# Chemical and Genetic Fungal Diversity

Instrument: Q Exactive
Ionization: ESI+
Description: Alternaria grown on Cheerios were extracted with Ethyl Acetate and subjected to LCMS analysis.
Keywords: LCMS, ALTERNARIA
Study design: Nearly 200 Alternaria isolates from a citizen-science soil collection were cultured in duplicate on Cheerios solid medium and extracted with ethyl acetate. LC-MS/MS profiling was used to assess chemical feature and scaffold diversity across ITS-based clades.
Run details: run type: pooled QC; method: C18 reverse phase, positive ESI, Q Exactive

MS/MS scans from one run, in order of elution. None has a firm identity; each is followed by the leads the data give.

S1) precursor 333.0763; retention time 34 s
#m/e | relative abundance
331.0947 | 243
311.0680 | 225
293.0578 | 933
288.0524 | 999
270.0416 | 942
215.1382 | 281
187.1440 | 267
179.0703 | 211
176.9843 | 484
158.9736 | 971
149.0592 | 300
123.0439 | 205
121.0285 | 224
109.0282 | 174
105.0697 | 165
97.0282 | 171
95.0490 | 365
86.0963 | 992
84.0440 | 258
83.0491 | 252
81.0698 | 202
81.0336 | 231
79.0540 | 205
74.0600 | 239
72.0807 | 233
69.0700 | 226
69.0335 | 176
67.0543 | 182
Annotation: Low-mass fragments fit 105.0697 C8H9+, 86.0963 C5H12N+, 84.0440 C4H6NO+, 81.0698 C6H9+, 81.0336 C5H5O+, 79.0540 C6H7+, 74.0600 C3H8NO+, 72.0807 C4H10N+, 69.0700 C5H9+, 67.0543 C5H7+. Possible markers: 86.0963 (leucine or isoleucine immonium), 84.0440 (glutamate or glutamine fragment).

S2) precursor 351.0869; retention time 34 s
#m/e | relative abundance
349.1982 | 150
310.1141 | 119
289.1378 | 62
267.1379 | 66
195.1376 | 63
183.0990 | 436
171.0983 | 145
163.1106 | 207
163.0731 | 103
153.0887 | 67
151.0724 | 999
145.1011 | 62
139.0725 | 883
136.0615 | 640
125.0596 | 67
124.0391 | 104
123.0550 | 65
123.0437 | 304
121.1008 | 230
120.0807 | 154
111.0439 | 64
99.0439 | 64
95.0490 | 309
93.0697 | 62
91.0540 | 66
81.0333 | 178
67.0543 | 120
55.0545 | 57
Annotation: Low-mass fragments fit 145.1011 C11H13+, 121.1008 C9H13+, 120.0807 C8H10N+, 93.0697 C7H9+, 91.0540 C7H7+, 67.0543 C5H7+, 55.0545 C4H7+. Possible markers: 120.0807 (phenylalanine immonium).

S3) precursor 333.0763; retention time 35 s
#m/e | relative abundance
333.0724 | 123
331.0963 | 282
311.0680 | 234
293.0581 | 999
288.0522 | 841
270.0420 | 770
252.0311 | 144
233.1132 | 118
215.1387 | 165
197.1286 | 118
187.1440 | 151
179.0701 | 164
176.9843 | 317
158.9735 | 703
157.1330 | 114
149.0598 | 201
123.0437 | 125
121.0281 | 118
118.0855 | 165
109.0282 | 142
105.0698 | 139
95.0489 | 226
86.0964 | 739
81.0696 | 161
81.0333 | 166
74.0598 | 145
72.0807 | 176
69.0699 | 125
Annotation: Low-mass fragments fit 118.0855 C5H12NO2+, 105.0698 C8H9+, 86.0964 C5H12N+, 81.0696 C6H9+, 74.0598 C3H8NO+, 72.0807 C4H10N+, 69.0699 C5H9+. Possible markers: 86.0964 (leucine or isoleucine immonium).

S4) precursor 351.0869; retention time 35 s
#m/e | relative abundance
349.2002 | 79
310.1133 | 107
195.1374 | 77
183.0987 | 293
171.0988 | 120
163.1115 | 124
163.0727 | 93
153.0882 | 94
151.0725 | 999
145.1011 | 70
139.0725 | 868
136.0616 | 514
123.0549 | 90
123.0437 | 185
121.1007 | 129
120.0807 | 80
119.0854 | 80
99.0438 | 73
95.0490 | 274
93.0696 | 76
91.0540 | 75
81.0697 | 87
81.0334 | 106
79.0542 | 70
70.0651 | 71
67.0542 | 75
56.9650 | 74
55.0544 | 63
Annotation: Low-mass fragments fit 145.1011 C11H13+, 121.1007 C9H13+, 120.0807 C8H10N+, 119.0854 C9H11+, 93.0696 C7H9+, 91.0540 C7H7+, 81.0697 C6H9+, 79.0542 C6H7+, 70.0651 C4H8N+, 67.0542 C5H7+, 55.0544 C4H7+.

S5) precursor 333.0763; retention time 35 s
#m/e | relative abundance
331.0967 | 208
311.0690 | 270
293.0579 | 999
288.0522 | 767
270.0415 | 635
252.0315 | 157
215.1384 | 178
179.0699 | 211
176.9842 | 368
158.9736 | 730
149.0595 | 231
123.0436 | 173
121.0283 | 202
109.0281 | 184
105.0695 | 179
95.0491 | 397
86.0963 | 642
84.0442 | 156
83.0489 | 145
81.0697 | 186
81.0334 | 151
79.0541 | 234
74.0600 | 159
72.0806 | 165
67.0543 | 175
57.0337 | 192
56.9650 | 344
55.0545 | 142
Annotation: Low-mass fragments fit 105.0695 C8H9+, 86.0963 C5H12N+, 84.0442 C4H6NO+, 81.0697 C6H9+, 79.0541 C6H7+, 74.0600 C3H8NO+, 72.0806 C4H10N+, 67.0543 C5H7+, 57.0337 C3H5O+, 55.0545 C4H7+. Possible markers: 86.0963 (leucine or isoleucine immonium), 84.0442 (glutamate or glutamine fragment).

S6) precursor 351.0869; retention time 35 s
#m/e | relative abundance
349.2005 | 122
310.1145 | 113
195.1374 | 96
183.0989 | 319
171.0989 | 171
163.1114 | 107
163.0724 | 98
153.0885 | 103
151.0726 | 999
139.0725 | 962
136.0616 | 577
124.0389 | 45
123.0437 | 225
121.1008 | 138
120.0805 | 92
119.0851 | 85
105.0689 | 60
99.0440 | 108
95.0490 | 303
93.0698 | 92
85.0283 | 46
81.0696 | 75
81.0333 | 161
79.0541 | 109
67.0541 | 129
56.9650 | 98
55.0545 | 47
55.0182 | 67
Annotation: Low-mass fragments fit 121.1008 C9H13+, 120.0805 C8H10N+, 119.0851 C9H11+, 105.0689 C8H9+, 93.0698 C7H9+, 81.0696 C6H9+, 79.0541 C6H7+, 67.0541 C5H7+, 55.0182 C3H3O+.

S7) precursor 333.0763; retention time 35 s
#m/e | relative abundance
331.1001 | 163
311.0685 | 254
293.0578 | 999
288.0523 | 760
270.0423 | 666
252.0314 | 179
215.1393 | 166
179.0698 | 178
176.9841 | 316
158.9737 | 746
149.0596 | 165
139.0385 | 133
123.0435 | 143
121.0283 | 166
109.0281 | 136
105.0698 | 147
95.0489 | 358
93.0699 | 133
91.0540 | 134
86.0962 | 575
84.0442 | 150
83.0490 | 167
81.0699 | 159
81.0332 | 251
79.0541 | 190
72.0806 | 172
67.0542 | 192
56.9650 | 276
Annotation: Low-mass fragments fit 105.0698 C8H9+, 93.0699 C7H9+, 91.0540 C7H7+, 86.0962 C5H12N+, 84.0442 C4H6NO+, 81.0699 C6H9+, 79.0541 C6H7+, 72.0806 C4H10N+, 67.0542 C5H7+. Possible markers: 86.0962 (leucine or isoleucine immonium).

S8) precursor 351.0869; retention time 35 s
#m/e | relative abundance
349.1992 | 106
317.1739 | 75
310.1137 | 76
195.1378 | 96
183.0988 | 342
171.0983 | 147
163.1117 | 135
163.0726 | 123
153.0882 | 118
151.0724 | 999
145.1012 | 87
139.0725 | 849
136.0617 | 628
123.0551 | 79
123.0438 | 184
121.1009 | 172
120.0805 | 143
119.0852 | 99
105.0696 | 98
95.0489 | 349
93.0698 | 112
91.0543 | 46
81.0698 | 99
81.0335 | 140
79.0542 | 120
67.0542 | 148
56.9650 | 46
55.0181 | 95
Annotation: Low-mass fragments fit 145.1012 C11H13+, 121.1009 C9H13+, 120.0805 C8H10N+, 119.0852 C9H11+, 105.0696 C8H9+, 93.0698 C7H9+, 81.0698 C6H9+, 79.0542 C6H7+, 67.0542 C5H7+, 55.0181 C3H3O+.

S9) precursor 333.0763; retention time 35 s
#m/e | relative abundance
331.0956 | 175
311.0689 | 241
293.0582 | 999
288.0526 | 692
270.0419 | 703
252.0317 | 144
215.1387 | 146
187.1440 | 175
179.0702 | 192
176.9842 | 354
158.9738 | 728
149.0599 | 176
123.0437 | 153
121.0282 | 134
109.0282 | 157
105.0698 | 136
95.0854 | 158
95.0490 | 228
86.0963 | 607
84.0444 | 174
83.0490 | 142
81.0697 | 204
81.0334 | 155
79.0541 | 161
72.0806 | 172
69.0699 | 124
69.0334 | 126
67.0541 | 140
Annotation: Low-mass fragments fit 105.0698 C8H9+, 95.0854 C7H11+, 86.0963 C5H12N+, 84.0444 C4H6NO+, 81.0697 C6H9+, 79.0541 C6H7+, 72.0806 C4H10N+, 69.0699 C5H9+, 67.0541 C5H7+. Possible markers: 86.0963 (leucine or isoleucine immonium), 84.0444 (glutamate or glutamine fragment).

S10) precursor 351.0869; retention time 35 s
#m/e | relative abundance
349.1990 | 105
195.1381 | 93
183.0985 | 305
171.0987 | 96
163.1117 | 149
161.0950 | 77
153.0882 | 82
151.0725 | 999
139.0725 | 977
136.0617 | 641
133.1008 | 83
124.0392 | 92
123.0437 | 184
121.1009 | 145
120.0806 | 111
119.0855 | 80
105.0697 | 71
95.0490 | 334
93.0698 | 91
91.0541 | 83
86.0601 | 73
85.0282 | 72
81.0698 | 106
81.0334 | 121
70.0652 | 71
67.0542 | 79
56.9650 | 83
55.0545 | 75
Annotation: Low-mass fragments fit 133.1008 C10H13+, 121.1009 C9H13+, 120.0806 C8H10N+, 119.0855 C9H11+, 105.0697 C8H9+, 93.0698 C7H9+, 91.0541 C7H7+, 86.0601 C4H8NO+, 85.0282 C4H5O2+, 81.0698 C6H9+, 70.0652 C4H8N+, 67.0542 C5H7+, 55.0545 C4H7+.

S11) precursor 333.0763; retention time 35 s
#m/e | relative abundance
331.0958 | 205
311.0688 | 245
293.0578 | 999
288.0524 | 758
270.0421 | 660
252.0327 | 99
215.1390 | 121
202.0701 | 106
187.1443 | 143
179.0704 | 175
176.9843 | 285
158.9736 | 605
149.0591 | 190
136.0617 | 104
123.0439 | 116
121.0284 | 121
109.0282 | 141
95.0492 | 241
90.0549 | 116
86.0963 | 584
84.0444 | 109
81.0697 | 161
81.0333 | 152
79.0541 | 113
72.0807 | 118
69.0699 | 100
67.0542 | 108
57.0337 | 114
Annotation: Low-mass fragments fit 95.0492 C6H7O+, 90.0549 C3H8NO2+, 86.0963 C5H12N+, 84.0444 C4H6NO+, 81.0697 C6H9+, 79.0541 C6H7+, 72.0807 C4H10N+, 69.0699 C5H9+, 67.0542 C5H7+, 57.0337 C3H5O+. Possible markers: 86.0963 (leucine or isoleucine immonium).

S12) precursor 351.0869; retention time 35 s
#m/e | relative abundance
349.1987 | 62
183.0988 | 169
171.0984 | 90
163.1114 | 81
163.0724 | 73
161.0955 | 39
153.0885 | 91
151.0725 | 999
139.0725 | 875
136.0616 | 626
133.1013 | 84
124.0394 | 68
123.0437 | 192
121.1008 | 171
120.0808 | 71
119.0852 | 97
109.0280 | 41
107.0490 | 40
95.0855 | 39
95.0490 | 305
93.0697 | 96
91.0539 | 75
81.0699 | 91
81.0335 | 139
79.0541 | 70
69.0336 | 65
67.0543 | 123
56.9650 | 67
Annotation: Low-mass fragments fit 133.1013 C10H13+, 124.0394 C6H6NO2+, 121.1008 C9H13+, 120.0808 C8H10N+, 119.0852 C9H11+, 93.0697 C7H9+, 91.0539 C7H7+, 81.0699 C6H9+, 79.0541 C6H7+, 69.0336 C4H5O+, 67.0543 C5H7+.

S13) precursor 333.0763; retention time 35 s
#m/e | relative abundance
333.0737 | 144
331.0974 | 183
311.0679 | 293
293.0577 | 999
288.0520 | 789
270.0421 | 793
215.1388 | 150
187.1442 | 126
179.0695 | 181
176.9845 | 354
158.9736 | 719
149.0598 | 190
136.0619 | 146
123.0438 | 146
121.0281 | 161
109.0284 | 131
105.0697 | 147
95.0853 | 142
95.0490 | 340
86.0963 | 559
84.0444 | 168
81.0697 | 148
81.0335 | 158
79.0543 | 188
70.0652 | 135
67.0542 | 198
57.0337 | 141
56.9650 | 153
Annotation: Low-mass fragments fit 109.0284 C6H5O2+, 105.0697 C8H9+, 95.0853 C7H11+, 86.0963 C5H12N+, 84.0444 C4H6NO+, 81.0697 C6H9+, 79.0543 C6H7+, 70.0652 C4H8N+, 67.0542 C5H7+, 57.0337 C3H5O+. Possible markers: 86.0963 (leucine or isoleucine immonium), 84.0444 (glutamate or glutamine fragment).

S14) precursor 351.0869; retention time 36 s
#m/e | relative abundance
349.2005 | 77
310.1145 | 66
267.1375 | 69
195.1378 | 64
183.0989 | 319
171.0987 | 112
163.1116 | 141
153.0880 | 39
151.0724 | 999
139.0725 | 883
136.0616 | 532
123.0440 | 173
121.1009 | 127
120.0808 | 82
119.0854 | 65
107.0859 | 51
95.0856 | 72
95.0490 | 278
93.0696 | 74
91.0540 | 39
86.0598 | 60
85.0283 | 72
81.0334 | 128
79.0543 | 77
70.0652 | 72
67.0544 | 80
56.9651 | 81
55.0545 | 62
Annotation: Low-mass fragments fit 121.1009 C9H13+, 120.0808 C8H10N+, 119.0854 C9H11+, 107.0859 C8H11+, 95.0856 C7H11+, 93.0696 C7H9+, 86.0598 C4H8NO+, 85.0283 C4H5O2+, 79.0543 C6H7+, 70.0652 C4H8N+, 67.0544 C5H7+, 55.0545 C4H7+.

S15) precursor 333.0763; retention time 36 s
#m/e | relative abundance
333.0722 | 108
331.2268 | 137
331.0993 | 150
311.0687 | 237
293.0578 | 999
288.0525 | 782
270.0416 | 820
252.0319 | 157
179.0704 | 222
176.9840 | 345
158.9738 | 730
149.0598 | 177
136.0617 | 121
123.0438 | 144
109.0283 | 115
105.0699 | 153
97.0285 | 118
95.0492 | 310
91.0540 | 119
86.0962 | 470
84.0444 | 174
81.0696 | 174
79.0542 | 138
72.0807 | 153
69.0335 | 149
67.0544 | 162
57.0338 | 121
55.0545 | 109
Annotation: Low-mass fragments fit 105.0699 C8H9+, 97.0285 C5H5O2+, 91.0540 C7H7+, 86.0962 C5H12N+, 84.0444 C4H6NO+, 81.0696 C6H9+, 79.0542 C6H7+, 72.0807 C4H10N+, 67.0544 C5H7+, 57.0338 C3H5O+, 55.0545 C4H7+. Possible markers: 86.0962 (leucine or isoleucine immonium), 84.0444 (glutamate or glutamine fragment).

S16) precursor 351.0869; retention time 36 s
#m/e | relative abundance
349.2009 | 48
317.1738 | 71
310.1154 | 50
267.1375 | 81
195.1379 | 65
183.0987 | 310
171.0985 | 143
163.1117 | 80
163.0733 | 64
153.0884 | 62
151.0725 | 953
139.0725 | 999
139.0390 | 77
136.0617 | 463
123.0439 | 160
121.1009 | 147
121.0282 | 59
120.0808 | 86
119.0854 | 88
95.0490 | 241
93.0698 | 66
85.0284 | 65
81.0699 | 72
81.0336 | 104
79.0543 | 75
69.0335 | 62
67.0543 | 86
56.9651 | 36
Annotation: Low-mass fragments fit 139.0390 C7H7O3+, 121.1009 C9H13+, 120.0808 C8H10N+, 119.0854 C9H11+, 93.0698 C7H9+, 85.0284 C4H5O2+, 81.0699 C6H9+, 81.0336 C5H5O+, 79.0543 C6H7+, 67.0543 C5H7+.

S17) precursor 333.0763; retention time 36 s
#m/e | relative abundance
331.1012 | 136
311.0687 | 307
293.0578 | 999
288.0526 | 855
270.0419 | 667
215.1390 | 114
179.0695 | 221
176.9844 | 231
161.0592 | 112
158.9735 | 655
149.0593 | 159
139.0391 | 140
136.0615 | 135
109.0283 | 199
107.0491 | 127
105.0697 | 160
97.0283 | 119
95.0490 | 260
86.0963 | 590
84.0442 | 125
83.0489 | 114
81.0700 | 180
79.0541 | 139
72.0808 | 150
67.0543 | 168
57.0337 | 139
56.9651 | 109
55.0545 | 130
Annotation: Low-mass fragments fit 139.0391 C7H7O3+, 105.0697 C8H9+, 86.0963 C5H12N+, 84.0442 C4H6NO+, 81.0700 C6H9+, 79.0541 C6H7+, 72.0808 C4H10N+, 67.0543 C5H7+, 57.0337 C3H5O+, 55.0545 C4H7+. Possible markers: 86.0963 (leucine or isoleucine immonium).

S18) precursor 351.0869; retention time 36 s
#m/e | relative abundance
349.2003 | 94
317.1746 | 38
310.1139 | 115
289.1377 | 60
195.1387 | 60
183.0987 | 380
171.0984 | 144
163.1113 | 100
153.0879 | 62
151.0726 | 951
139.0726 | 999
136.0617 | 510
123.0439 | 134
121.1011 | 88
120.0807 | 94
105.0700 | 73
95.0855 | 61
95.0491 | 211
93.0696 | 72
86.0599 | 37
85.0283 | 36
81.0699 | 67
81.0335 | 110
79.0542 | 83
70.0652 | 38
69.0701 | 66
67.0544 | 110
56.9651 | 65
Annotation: Low-mass fragments fit 121.1011 C9H13+, 120.0807 C8H10N+, 105.0700 C8H9+, 95.0855 C7H11+, 93.0696 C7H9+, 81.0699 C6H9+, 81.0335 C5H5O+, 79.0542 C6H7+, 69.0701 C5H9+, 67.0544 C5H7+.

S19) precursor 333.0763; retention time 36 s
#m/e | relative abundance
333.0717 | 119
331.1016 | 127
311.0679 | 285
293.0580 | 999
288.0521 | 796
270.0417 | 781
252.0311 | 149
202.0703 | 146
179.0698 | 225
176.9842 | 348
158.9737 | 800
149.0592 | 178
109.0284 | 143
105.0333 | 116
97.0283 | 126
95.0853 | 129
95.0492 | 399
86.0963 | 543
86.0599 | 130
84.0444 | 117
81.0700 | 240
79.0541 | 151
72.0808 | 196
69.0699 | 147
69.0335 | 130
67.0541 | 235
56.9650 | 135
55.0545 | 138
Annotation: Low-mass fragments fit 95.0853 C7H11+, 86.0963 C5H12N+, 86.0599 C4H8NO+, 84.0444 C4H6NO+, 81.0700 C6H9+, 79.0541 C6H7+, 72.0808 C4H10N+, 69.0699 C5H9+, 67.0541 C5H7+, 55.0545 C4H7+. Possible markers: 86.0963 (leucine or isoleucine immonium).
